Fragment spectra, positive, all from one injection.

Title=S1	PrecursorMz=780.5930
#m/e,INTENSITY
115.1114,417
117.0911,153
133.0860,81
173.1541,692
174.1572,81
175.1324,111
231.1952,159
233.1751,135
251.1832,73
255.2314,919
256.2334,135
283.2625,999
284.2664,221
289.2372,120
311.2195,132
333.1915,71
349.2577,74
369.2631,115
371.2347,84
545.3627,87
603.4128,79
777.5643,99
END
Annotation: Fragments with one fitting formula: 173.1541 C10H21O2+. Retention 9.5 min.

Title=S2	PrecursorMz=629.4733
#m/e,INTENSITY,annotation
123.0824,20,
201.1280,20,
249.1904,19,
255.1514,23,
273.1805,24,
299.0680,18,
315.1511,22,
317.1713,999,C17H26NaO4+
317.8832,18,
318.1777,252,
319.1765,23,
320.1792,41,
335.1776,23,
345.1990,58,
347.2176,244,C19H32NaO4+
348.2237,45,
349.2297,21,
375.2466,23,
626.5013,23,
627.4826,39,
627.4932,22,
629.4739,322,C37H66NaO6+ precursor
END
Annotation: Ion formula probably C37H66NaO6+. Another ion of the same compound would help confirm this. (p = 0.55). Retention 9.5 min.

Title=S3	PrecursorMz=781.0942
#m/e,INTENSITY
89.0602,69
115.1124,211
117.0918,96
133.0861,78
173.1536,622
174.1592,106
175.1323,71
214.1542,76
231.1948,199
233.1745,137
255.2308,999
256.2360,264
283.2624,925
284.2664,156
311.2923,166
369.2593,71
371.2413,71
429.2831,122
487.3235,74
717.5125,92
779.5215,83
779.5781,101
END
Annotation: Fragments with one fitting formula: 117.0918 C6H13O2+, 115.1124 C7H15O+, 89.0602 C4H9O2+. Retention 9.5 min.

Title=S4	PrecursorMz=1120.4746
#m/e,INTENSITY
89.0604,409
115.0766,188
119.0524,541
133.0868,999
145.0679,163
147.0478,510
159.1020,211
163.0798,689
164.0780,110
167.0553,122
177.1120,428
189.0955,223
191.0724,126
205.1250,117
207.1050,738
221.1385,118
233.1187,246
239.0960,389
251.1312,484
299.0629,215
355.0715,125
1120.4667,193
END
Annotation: Fragments with one fitting formula: 159.1020 C8H15O3+, 89.0604 C4H9O2+. Often a marker: 89.0604 (polyethylene glycol unit); isomers are possible. Retention 9.5 min.

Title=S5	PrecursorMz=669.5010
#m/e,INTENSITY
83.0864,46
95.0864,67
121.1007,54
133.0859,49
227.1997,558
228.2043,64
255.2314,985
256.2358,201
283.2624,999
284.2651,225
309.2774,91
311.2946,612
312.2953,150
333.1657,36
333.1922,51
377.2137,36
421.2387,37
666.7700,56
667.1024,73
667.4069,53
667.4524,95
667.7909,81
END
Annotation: Fragments with one fitting formula: 121.1007 C9H13+, 95.0864 C7H11+. Retention 9.7 min.

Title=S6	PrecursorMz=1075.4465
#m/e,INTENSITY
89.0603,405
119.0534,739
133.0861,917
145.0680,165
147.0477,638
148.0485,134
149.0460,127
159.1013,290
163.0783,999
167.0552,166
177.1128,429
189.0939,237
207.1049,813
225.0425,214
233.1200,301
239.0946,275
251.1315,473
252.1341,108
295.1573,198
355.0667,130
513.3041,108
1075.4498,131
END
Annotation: Fragments with one fitting formula: 89.0603 C4H9O2+. Often a marker: 89.0603 (polyethylene glycol unit); isomers are possible. Retention 9.7 min.

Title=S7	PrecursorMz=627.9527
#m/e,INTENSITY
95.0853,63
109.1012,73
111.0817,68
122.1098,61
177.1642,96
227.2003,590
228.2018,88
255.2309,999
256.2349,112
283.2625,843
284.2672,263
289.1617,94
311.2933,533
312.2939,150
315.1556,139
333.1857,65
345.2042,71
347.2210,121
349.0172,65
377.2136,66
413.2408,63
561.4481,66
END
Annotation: Fragments with one fitting formula: 109.1012 C8H13+, 95.0853 C7H11+. Retention 9.7 min.

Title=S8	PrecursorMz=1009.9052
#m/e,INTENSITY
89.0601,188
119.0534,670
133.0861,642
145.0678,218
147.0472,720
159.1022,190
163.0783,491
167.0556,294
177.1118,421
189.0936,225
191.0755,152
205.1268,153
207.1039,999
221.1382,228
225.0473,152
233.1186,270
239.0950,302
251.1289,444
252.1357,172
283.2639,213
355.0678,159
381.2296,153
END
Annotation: Fragments with one fitting formula: 159.1022 C8H15O3+, 89.0601 C4H9O2+. Often a marker: 89.0601 (polyethylene glycol unit); isomers are possible. Retention 9.7 min.

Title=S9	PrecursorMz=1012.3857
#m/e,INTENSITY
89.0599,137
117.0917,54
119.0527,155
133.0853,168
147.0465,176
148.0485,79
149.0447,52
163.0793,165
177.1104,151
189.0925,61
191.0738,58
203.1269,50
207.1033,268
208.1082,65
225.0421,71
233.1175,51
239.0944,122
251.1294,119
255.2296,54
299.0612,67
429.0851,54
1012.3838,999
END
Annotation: Fragments with one fitting formula: 117.0917 C6H13O2+, 89.0599 C4H9O2+. Often a marker: 89.0599 (polyethylene glycol unit); isomers are possible. Retention 9.8 min.

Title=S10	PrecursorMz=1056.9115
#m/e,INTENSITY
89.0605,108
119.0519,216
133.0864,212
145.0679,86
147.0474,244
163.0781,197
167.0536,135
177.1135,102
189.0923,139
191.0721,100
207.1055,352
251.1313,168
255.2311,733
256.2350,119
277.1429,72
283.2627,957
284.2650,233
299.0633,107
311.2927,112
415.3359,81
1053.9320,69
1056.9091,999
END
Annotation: Fragments with one fitting formula: 89.0605 C4H9O2+. Retention 9.8 min.

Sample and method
Species: Homo sapiens
Instrument: maXis
Method: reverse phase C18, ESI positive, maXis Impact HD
Time: clinic visit
Treatment: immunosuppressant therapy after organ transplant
Side: Right
Extract: methanol 100%
Material: face skin swab
Clinical group: transplant recipients, chronic illness
Dataset: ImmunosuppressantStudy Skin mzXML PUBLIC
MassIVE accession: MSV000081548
